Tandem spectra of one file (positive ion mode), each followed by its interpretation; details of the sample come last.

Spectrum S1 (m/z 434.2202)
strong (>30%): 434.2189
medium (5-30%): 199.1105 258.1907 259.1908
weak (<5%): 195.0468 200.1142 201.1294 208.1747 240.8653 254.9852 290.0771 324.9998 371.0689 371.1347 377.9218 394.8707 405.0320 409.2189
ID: Best ion formula, uncertain: C23H32NO7+. A better scan would help confirm this. Elutes at 2.2 min.

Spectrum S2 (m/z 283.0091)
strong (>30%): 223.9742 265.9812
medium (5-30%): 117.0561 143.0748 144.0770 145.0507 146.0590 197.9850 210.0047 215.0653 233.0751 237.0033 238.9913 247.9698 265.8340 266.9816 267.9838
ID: C11H12BrN2O2+; most likely C11H11BrN2O2 as [M+H]+. No structure assigned. Elutes at 2.5 min.

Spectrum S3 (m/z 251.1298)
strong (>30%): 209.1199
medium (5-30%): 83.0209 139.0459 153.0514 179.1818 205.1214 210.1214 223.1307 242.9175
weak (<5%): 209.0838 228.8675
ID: The ion is C14H19O4+. A better scan would help confirm this. Much of the strong signal is not assigned to this ion. Elutes at 3.8 min.

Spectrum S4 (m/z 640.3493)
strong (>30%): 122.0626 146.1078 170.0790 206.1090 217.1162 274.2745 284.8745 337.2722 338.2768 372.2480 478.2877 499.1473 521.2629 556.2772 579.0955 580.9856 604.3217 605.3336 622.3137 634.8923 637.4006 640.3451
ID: Tentatively CCCCCC=CCC=CCCCCCCCC(=O)OCC(O)COP(=O)(O)OCCNCC1(O)OCC(O)C(O)C1O or a related isomer (C29H54NO12P, [M+H]+). Likely class: Glycerophospholipids. A better scan would help confirm this. Elutes at 4.1 min.
Fragment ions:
  640.3451 = C29H55NO12P+ (precursor)
  604.3217 = C29H51NO10P+
  521.2629 = C28H42O7P+
  478.2877 = C23H45NO7P+
  372.2480 = C16H39NO6P+
  337.2722 = C21H37O3+
  274.2745 = C16H36NO2+
  170.0790 = C8H12NO3+
Chance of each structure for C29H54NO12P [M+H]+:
  CCCCCC=CCC=CCCCCCCCC(=O)OCC(O)COP(=O)(O)OCCNCC1(O)OCC(O)C(O)C1O 36%
  CCCCCC=CCC=CCCCCCCCC(=O)OC(CO)COP(=O)(O)OCCNCC1(O)OCC(O)C(O)C1O 22%
  Hexosyl LPE 18:2, CCCCCC=CCC=CCCCCCCCC(=O)OC(CO)COP(=O)(O)OCCNC1OC(CO)C(O)C(O)C1O 5%
  something else 37%

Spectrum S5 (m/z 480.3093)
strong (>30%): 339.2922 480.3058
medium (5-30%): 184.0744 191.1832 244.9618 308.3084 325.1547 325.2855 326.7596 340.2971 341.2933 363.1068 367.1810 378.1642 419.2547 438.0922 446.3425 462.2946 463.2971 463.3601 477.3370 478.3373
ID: The ion is C23H47NO7P+. Elutes at 4.4 min.

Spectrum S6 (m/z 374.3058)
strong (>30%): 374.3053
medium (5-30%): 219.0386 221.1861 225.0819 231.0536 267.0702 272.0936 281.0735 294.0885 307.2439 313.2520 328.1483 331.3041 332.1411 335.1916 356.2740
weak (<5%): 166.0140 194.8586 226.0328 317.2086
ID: Best ion formula, uncertain: C22H41NNaO2+. Another ion of the same compound would help confirm this. Elutes at 5.0 min.

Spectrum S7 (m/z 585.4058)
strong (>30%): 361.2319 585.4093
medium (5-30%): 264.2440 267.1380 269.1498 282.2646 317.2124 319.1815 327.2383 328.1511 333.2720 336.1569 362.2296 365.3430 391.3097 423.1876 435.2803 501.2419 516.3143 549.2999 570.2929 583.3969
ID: Best ion formula, uncertain: C34H58NaO6+. Another ion of the same compound would help confirm this. Elutes at 5.5 min.
Fragment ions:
  585.4093 = C34H58NaO6+ (precursor)
  365.3430 = C24H45O2+
  333.2720 = C20H38NaO2+
  317.2124 = C20H29O3+
  267.1380 = C18H19O2+

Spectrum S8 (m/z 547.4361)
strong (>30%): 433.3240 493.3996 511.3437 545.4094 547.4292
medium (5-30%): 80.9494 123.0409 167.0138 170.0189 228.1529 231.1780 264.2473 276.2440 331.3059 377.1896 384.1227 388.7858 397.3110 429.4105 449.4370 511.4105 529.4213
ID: Losses from the precursor: H2O to 529.4213, 2 H2O to 511.4105, 3 H2O to 493.3996. No confident formula. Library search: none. Elutes at 5.7 min.

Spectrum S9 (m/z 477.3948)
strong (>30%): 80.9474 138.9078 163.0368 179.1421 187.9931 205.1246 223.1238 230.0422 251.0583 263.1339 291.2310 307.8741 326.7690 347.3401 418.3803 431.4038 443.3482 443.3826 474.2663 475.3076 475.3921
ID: Best ion formula, uncertain: C30H53O4+. A better scan would help confirm this. Elutes at 5.9 min.

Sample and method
Species: Homo sapiens
Instrument: maXis
Project: DrugMetabolism
